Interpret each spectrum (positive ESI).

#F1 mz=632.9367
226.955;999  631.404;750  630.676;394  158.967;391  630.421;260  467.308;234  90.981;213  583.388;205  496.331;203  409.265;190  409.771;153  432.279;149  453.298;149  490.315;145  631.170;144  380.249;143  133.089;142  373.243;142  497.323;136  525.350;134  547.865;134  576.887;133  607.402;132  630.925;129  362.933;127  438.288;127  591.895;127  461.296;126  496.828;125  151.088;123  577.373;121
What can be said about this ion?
Reads as inorganic or metal-containing ion. This scan alone may not settle the call. It comes off at 11.8 min.

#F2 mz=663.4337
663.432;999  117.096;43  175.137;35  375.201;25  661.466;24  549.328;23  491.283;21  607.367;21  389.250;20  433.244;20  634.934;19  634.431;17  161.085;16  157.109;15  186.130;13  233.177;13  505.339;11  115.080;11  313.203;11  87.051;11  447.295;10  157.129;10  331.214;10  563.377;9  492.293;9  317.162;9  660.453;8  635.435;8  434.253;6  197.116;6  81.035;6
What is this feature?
Neutral losses: C4H8 to 607.367. It comes off at 8.2 min.

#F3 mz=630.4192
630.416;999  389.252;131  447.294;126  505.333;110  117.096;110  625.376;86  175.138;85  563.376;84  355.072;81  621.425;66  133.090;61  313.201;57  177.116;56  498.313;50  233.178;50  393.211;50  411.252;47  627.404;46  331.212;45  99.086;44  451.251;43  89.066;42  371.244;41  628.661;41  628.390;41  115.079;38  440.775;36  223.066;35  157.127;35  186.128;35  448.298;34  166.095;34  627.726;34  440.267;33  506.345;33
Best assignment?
Reads as siloxane background ion. This scan alone may not settle the call. It comes off at 9.0 min.

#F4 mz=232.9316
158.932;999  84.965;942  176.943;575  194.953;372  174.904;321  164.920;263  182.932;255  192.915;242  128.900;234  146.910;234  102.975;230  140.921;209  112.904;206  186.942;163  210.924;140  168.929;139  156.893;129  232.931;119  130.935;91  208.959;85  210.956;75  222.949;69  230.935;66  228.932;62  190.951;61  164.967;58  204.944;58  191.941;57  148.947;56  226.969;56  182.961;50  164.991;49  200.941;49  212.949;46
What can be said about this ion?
Reads as inorganic or metal-containing ion. It comes off at 12.5 min.

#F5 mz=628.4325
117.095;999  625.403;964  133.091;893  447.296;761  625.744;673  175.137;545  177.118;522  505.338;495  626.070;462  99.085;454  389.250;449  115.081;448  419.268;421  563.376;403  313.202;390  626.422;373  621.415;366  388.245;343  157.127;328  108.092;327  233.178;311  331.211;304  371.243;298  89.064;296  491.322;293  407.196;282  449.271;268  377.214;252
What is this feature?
Reads as siloxane background ion. This scan alone may not settle the call. It comes off at 9.0 min.

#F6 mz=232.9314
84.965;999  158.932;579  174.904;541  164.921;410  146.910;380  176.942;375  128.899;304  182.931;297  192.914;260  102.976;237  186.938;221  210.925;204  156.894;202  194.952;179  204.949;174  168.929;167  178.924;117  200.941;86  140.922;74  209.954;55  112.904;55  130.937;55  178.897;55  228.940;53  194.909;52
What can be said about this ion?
Reads as inorganic or metal-containing ion. It comes off at 12.4 min.

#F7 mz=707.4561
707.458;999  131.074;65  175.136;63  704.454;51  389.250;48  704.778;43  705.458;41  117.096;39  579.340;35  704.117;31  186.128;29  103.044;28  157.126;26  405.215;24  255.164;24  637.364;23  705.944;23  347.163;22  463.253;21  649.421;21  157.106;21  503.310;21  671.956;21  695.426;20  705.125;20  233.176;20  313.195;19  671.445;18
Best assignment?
Tentative composition C34H68NaO13+. This scan alone may not settle the call. It comes off at 8.2 min.

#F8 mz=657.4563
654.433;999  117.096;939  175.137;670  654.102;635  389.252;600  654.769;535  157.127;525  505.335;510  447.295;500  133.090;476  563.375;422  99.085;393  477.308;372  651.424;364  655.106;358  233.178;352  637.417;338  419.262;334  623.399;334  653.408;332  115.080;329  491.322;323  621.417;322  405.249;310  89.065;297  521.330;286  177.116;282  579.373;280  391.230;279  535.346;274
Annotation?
Tentative composition C34H66NaO10+. The call may need more than this one scan. Some main peaks are unassigned, so the spectrum may be mixed. It comes off at 9.6 min.

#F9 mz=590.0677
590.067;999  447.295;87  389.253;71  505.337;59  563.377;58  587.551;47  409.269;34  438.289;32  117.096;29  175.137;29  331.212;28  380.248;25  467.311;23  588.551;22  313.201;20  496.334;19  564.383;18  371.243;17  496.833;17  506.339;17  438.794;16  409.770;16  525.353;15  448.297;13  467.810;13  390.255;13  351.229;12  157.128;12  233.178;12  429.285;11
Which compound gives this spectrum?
Reads as inorganic or metal-containing ion. This scan alone may not settle the call. It comes off at 10.1 min.

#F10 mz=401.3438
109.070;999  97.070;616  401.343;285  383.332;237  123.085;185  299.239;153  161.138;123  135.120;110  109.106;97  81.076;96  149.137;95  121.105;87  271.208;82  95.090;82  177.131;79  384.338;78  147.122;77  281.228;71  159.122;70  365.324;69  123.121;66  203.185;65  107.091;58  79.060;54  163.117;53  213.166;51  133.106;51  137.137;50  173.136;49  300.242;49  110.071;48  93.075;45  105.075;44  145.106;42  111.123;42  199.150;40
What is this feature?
Likely formula C27H44O2 ([M+H]+, ion C27H45O2+). Some main peaks are unassigned, so the spectrum may be mixed. It comes off at 8.2 min.

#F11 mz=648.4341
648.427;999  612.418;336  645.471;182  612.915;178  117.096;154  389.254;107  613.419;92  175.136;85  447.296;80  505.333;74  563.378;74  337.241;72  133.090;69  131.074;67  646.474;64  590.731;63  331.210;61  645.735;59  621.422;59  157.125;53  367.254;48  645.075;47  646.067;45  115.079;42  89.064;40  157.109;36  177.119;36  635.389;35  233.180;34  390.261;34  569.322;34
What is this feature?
Neutral losses: HCN to 621.422, 2 H2O to 612.418. It comes off at 8.6 min.

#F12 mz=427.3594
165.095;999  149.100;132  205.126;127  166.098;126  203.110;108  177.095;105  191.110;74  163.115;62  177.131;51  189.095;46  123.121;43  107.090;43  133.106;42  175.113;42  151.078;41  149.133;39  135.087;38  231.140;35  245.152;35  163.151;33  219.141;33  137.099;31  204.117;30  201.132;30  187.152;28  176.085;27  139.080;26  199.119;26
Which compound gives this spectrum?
Composition C29H47O2+; not identified further. This scan alone may not settle the call. Some main peaks are unassigned, so the spectrum may be mixed. It comes off at 8.3 min.

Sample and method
Sample origin: Mus musculus
Acquired on: impact
Time: day 3 post-infection
Material: feces
Latitude and longitude as deposited: 32.84 N, 117.26 W
Method: LC-MS C18 positive ESI, maXis Impact
Infection phase: post
Health: healthy
Treatment: uninfected control
Extract: 50% methanol
Accession: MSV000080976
